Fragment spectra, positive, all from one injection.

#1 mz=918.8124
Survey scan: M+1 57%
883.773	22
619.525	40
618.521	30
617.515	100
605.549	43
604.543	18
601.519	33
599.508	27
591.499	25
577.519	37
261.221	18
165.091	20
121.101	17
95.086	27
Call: Best ion formula, uncertain: C57H108NO7+. Elutes at 11.1 min. CE 35.
Fragment ions: 883.773 C57H103O6+ (H2O + NH3 lost); 618.521 C39H70O5+•; 617.515 C39H69O5+; 605.549 C39H73O4+; 604.543 C39H72O4+•; 601.519 C39H69O4+; 591.499 C37H67O5+; 577.519 C37H69O4+; 261.221 C18H29O+; 165.091 C10H13O2+; 121.101 C9H13+; 95.086 C7H11+

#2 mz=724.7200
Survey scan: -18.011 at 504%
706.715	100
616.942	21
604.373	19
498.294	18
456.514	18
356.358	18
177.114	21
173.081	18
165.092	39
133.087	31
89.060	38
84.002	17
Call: Best ion formula, uncertain: C46H94NO4+. This scan alone may not settle the call. Elutes at 11.1 min. CE 35.

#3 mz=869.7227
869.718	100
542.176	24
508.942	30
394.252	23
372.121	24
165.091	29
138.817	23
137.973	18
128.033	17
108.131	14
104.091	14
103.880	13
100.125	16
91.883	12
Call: The ion is C53H98NaO7+. This scan alone may not settle the call. Elutes at 11.1 min. CE 35.

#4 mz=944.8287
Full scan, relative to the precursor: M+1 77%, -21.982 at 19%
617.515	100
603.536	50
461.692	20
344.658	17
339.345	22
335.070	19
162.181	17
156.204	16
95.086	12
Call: Best ion formula, uncertain: C59H110NO7+. Elutes at 11.1 min. CE 35.
Fragment ions: 617.515 C39H69O5+; 603.536 C39H71O4+; 95.086 C7H11+

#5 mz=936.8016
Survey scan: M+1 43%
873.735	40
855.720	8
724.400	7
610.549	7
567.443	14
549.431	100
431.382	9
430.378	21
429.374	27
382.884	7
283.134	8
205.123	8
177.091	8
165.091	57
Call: Best ion formula, uncertain: C60H106NO6+. (p = 0.69). Elutes at 11.1 min. CE 35.
Fragment ions: 873.735 C58H97O5+ (C2H9NO lost); 855.720 C58H95O4+ (C2H11NO2 lost); 567.443 C37H59O4+; 549.431 C37H57O3+; 429.374 C29H49O2+; 283.134 C18H19O3+; 205.123 C13H17O2+; 177.091 C11H13O2+; 165.091 C10H13O2+

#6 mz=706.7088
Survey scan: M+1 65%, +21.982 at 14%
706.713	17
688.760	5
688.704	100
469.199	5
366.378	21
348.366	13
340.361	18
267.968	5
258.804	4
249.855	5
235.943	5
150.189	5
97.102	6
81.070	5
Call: The ion is C46H92NO3+. Elutes at 11.1 min. CE 35.

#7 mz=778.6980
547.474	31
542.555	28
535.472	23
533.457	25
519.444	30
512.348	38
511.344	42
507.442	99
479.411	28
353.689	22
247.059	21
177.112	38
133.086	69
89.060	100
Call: Low-mass fragments fit 89.060 C4H9O2+. Possible markers: 89.060 (polyethylene glycol unit). Formula: undetermined. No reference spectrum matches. The spectrum may be mixed. Elutes at 11.1 min. CE 35.

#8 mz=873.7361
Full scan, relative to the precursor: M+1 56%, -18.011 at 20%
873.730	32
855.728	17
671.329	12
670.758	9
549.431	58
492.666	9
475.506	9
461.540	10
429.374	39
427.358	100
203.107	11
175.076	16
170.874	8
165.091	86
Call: Best ion formula, uncertain: C58H97O5+. (p = 0.57). Elutes at 11.2 min. CE 35.
Fragment ions: 873.730 precursor; 549.431 C37H57O3+; 429.374 C29H49O2+; 427.358 C29H47O2+; 203.107 C13H15O2+; 175.076 C11H11O2+; 165.091 C10H13O2+

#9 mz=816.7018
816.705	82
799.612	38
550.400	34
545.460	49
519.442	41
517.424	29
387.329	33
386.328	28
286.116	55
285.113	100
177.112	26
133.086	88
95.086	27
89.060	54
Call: Low-mass fragments fit 95.086 C7H11+, 89.060 C4H9O2+. Possible markers: 89.060 (polyethylene glycol unit). Formula: undetermined. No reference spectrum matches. The spectrum may be mixed. Elutes at 11.2 min. CE 35.

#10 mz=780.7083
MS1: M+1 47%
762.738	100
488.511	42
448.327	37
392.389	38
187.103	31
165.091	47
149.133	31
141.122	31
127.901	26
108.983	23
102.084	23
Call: Best ion formula, uncertain: C48H94NO6+. Much of the strong signal is not assigned to this ion. Elutes at 11.2 min. CE 35.

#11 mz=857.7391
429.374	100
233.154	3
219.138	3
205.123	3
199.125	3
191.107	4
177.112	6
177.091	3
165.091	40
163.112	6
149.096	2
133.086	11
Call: Possibly a dimer of the ion at 429.374. Low-mass fragments fit 165.091 C10H13O2+, 163.112 C11H15O+. Formula: undetermined. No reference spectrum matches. The spectrum may be mixed. Elutes at 11.2 min. CE 35.

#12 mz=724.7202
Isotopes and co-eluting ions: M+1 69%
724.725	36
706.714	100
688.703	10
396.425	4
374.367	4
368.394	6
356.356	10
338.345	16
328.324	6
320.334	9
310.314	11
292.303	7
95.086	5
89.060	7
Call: Best ion formula, uncertain: C46H94NO4+. This scan alone may not settle the call. Elutes at 11.2 min. CE 35.

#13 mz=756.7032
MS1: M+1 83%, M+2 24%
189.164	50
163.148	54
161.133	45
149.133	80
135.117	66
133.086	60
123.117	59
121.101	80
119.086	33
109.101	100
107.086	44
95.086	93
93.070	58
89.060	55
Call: Low-mass fragments fit 163.148 C12H19+, 161.133 C12H17+, 149.133 C11H17+, 135.117 C10H15+, 123.117 C9H15+, 121.101 C9H13+, 119.086 C9H11+, 109.101 C8H13+, 107.086 C8H11+, 95.086 C7H11+, 93.070 C7H9+, 89.060 C4H9O2+. Possible markers: 89.060 (polyethylene glycol unit). Formula: undetermined. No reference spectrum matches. Elutes at 11.2 min. CE 35.

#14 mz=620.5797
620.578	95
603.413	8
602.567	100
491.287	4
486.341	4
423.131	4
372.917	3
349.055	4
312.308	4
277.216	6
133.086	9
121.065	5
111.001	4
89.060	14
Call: Neutral losses: H2O to 602.567. Formula candidates: C43H74NO+ (score 0.58, explains 28%). If right, neutral C43H73NO, [M+H]+. Assuming C43H74NO+: fragments: 602.567 C43H72N+, 121.065 C8H9O+. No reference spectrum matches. The spectrum may be mixed. Elutes at 11.2 min. CE 35.

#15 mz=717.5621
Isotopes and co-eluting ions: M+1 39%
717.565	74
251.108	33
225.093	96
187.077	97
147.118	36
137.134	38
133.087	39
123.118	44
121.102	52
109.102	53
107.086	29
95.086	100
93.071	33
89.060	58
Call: [M+H]+ of C51H72O2; a weak lead is MK-8, CC(C)=CCCC(C)=CCCC(C)=CCCC(C)=CCCC(C)=CCCC(C)=CCCC(C)=CCCC(C)=CCC1=C(C)C(=O)c2ccccc2C1=O or something close to it. (p = 0.51). Elutes at 11.2 min. CE 35.
Possible structures for C51H72O2 [M+H]+ (probability): MK-8, CC(C)=CCCC(C)=CCCC(C)=CCCC(C)=CCCC(C)=CCCC(C)=CCCC(C)=CCCC(C)=CCC1=C(C)C(=O)c2ccccc2C1=O 0.40; CCC(C)=CCCC(C)=CCCC(C)=CCCC(C)=CCCC(C)=CCCC(C)=CCCC(C)=CCCC(C)=CCC1=CC(=O)c2ccccc2C1=O 0.07; CC(C)=CCCC(C)=CCCC(C)=CCCC(C)=CCCC(C)=CCCC(C)=CCCC(C)=CCCC(C)=CCC1=CC(=O)c2c(C)cccc2C1=O 0.05; not listed 0.48
Fragment ions: 717.565 precursor; 147.118 C11H15+; 137.134 C10H17+; 123.118 C9H15+; 121.102 C9H13+; 109.102 C8H13+; 107.086 C8H11+; 95.086 C7H11+; 93.071 C7H9+

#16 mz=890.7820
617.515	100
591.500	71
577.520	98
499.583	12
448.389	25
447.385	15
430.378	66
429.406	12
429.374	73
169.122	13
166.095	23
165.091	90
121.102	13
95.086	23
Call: Likely formula C55H100O7 ([M+NH4]+, ion C55H104NO7+). Class: Glycerolipids. This scan alone may not settle the call. (p = 0.92) The spectrum may be mixed. Elutes at 11.2 min. CE 35.
Fragment ions: 617.515 C39H69O5+; 591.500 C37H67O5+; 577.520 C37H69O4+; 447.385 C29H51O3+; 429.374 C29H49O2+; 169.122 C10H17O2+; 165.091 C10H13O2+; 121.102 C9H13+; 95.086 C7H11+

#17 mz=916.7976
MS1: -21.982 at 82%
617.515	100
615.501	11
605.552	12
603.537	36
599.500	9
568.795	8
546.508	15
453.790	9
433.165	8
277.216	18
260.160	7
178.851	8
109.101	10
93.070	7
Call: Best ion formula, uncertain: C57H106NO7+. Elutes at 11.2 min. CE 35.
Fragment ions: 617.515 C39H69O5+; 605.552 C39H73O4+; 603.537 C39H71O4+; 546.508 C32H68NO5+; 277.216 C18H29O2+; 109.101 C8H13+; 93.070 C7H9+

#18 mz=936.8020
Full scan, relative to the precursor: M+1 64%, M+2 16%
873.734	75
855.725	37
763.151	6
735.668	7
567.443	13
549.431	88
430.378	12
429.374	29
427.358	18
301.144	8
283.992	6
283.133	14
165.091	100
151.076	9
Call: Best ion formula, uncertain: C60H106NO6+. (p = 0.69). Elutes at 11.2 min. CE 35.
Fragment ions: 873.734 C58H97O5+ (C2H9NO lost); 855.725 C58H95O4+ (C2H11NO2 lost); 735.668 C50H87O3+; 567.443 C37H59O4+; 549.431 C37H57O3+; 429.374 C29H49O2+; 427.358 C29H47O2+; 301.144 C18H21O4+; 283.133 C18H19O3+; 165.091 C10H13O2+; 151.076 C9H11O2+

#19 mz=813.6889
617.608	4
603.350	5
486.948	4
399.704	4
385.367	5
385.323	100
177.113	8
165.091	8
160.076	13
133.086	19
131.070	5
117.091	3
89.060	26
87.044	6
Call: Low-mass fragments fit 165.091 C10H13O2+, 89.060 C4H9O2+, 87.044 C4H7O2+. Possible markers: 89.060 (polyethylene glycol unit). Formula: undetermined. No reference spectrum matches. The spectrum may be mixed. Elutes at 11.2 min. CE 35.

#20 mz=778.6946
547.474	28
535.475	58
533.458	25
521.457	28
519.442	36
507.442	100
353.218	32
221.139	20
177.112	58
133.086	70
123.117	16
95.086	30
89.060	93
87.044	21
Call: Best ion formula, uncertain: C48H92NO6+. The spectrum may be mixed. Elutes at 11.2 min. CE 35.
Fragment ions: 547.474 C35H63O4+; 535.475 C34H63O4+; 533.458 C34H61O4+; 521.457 C33H61O4+; 519.442 C33H59O4+; 507.442 C32H59O4+; 123.117 C9H15+; 95.086 C7H11+; 87.044 C4H7O2+

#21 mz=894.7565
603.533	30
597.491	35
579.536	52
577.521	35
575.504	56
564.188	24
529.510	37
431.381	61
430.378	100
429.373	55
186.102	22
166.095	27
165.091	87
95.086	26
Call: Best ion formula, uncertain: C57H100NO6+. Elutes at 11.2 min. CE 35.

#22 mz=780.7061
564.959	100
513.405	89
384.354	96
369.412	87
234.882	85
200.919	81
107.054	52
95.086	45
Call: The ion is C48H94NO6+. This scan alone may not settle the call. Elutes at 11.2 min. CE 35.

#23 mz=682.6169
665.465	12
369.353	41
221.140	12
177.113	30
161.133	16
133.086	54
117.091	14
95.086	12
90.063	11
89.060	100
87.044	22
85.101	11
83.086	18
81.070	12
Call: Probably CE 18:2;O, C45H76O3, as [M+NH4]+. (p = 0.71) The spectrum may be mixed. Elutes at 11.2 min. CE 35.
Fragment ions: 369.353 C27H45+; 161.133 C12H17+; 117.091 C6H13O2+; 95.086 C7H11+; 87.044 C4H7O2+; 85.101 C6H13+; 83.086 C6H11+; 81.070 C6H9+

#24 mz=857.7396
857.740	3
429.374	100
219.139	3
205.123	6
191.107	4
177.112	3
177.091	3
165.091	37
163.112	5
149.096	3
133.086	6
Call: Best ion formula, uncertain: C58H97O4+. Another ion of the same compound would help confirm this. (p = 0.77) The spectrum may be mixed. Elutes at 11.2 min. CE 35.
Fragment ions: 857.740 precursor; 429.374 C29H49O2+; 205.123 C13H17O2+; 191.107 C12H15O2+; 165.091 C10H13O2+; 163.112 C11H15O+

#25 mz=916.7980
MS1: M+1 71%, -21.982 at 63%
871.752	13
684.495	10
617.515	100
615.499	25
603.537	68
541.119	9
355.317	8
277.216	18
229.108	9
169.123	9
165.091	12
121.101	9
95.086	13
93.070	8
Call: [M+NH4]+ of C57H102O7; a weak lead is CCCCCCCCCCCCCCCCCCCCCC(=O)OCC1OC(OC2CCC3(C)C(=CCC4C3CCC3(C)C(C(C)CCC(CC)C(C)C)CCC43)C2)C(O)C(O)C1O or something close to it. (p = 0.56). Elutes at 11.2 min. CE 35.
Fragment ions: 617.515 C39H69O5+; 615.499 C39H67O5+; 603.537 C39H71O4+; 277.216 C18H29O2+; 229.108 C11H17O5+; 169.123 C10H17O2+; 165.091 C10H13O2+; 121.101 C9H13+; 95.086 C7H11+; 93.070 C7H9+

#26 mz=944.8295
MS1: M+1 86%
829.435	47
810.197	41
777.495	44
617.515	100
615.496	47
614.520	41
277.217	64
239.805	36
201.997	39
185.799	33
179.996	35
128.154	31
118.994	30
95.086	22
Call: Best ion formula, uncertain: C59H110NO7+. This scan alone may not settle the call. Elutes at 11.2 min. CE 35.

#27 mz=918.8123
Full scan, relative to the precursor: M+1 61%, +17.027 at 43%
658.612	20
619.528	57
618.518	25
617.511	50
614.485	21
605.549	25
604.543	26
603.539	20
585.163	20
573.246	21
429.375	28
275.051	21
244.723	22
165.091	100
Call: Best ion formula, uncertain: C57H108NO7+. This scan alone may not settle the call. Elutes at 11.2 min. CE 35.

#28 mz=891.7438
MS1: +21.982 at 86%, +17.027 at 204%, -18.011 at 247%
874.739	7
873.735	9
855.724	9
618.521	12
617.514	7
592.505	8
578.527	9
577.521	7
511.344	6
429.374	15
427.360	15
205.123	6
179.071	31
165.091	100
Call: Best ion formula, uncertain: C58H99O6+. Another ion of the same compound would help confirm this. (p = 0.58). Elutes at 11.2 min. CE 35.
Fragment ions: 873.735 C58H97O5+ (H2O lost); 855.724 C58H95O4+ (2 H2O lost); 618.521 C39H70O5+•; 617.514 C39H69O5+; 577.521 C37H69O4+; 429.374 C29H49O2+; 205.123 C13H17O2+; 179.071 C10H11O3+; 165.091 C10H13O2+

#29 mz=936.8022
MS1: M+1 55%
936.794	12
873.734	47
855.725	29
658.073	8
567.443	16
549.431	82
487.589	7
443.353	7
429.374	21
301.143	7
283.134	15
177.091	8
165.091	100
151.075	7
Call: Best ion formula, uncertain: C60H106NO6+. (p = 0.69). Elutes at 11.2 min. CE 35.
Fragment ions: 936.794 precursor; 873.734 C58H97O5+ (C2H9NO lost); 855.725 C58H95O4+ (C2H11NO2 lost); 567.443 C37H59O4+; 549.431 C37H57O3+; 443.353 C29H47O3+; 429.374 C29H49O2+; 301.143 C18H21O4+; 283.134 C18H19O3+; 177.091 C11H13O2+; 165.091 C10H13O2+; 151.075 C9H11O2+

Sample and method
Species: Homo sapiens
Mass spectrometer: Obitrap ID-X Tribrid
Study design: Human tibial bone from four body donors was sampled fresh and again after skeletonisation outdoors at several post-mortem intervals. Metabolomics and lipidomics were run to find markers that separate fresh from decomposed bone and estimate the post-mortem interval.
Time: 219 days post-mortem
Clinical group: deceased body donor
Decomposition stage: Skeletonised
Method: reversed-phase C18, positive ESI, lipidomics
Material: tibial bone
Title: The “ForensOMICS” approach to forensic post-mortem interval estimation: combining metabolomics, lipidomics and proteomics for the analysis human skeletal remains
